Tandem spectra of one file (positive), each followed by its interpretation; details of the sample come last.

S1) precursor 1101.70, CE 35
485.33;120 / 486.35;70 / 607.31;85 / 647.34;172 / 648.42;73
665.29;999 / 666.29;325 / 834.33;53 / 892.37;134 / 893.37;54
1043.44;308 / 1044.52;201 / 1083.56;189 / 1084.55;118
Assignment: [M+H]+ of C60H92N8O11; a weak lead is Aureobasidin A, CCC(C)C1NC(=O)C2CCCN2C(=O)C(Cc2ccccc2)N(C)C(=O)C(Cc2ccccc2)NC(=O)C(C(C)C)N(C)C(=O)C(C(C)CC)OC(=O)C(C(C)(C)O)N(C)C(=O)C(CC(C)C)NC(=O)C(C(C)C)N(C)C1=O or something close to it. This scan alone may not settle the call. It comes off at 267 s.
Possible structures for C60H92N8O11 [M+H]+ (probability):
  Aureobasidin A, CCC(C)C1NC(=O)C2CCCN2C(=O)C(Cc2ccccc2)N(C)C(=O)C(Cc2ccccc2)NC(=O)C(C(C)C)N(C)C(=O)C(C(C)CC)OC(=O)C(C(C)(C)O)N(C)C(=O)C(CC(C)C)NC(=O)C(C(C)C)N(C)C1=O 52%
  CCC(C)C1OC(=O)C(C(C)(C)O)N(C)C(=O)C(CC(C)C)NC(=O)C(C(C)C)N(C)C(=O)C(CC(C)C)NC(=O)C2CCCN2C(=O)C(Cc2ccccc2)N(C)C(=O)C(Cc2ccccc2)NC(=O)C(C(C)C)N(C)C1=O 4%
  CCC(C)C1N=C(O)C2CCCN2C(=O)C(C(O)c2ccccc2)N(C)C(=O)C(Cc2ccccc2)N=C(O)C(C(C)C)N(C)C(=O)C(C(C)CC)OC(=O)C(C(C)C)N(C)C(=O)C(CC(C)C)N=C(O)C(C(C)C)N(C)C1=O 4%
  none of these 40%

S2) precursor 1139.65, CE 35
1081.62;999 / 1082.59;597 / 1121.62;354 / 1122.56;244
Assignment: Ion formula probably C60H92KN8O11+. This ion alone may not settle the call. It comes off at 272 s.

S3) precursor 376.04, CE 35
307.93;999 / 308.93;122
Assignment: Ion formula probably C15H17Cl3N3O2+. It comes off at 374 s.

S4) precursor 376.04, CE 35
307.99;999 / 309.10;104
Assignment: Reads as inorganic or metal-containing ion. This scan alone may not settle the call. It comes off at 395 s.

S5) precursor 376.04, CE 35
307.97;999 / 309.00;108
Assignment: Reads as inorganic or metal-containing ion. This scan alone may not settle the call. It comes off at 395 s.

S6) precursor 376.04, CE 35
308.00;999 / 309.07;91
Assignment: Ion formula probably C15H17Cl3N3O2+. It comes off at 396 s.

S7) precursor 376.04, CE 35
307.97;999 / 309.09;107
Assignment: Reads as inorganic or metal-containing ion. This scan alone may not settle the call. It comes off at 397 s.

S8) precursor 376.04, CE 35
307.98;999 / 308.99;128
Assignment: Reads as inorganic or metal-containing ion. This scan alone may not settle the call. It comes off at 398 s.

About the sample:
Listed for the study as a whole: Arabidopsis thaliana, blank sample
Acquired on: LTQ-FT (Thermo Fisher Scientific)
Run details: tissue: leaf; organism: Arabidopsis thaliana; ecotype: Col-0; genotype: wild-type
Study: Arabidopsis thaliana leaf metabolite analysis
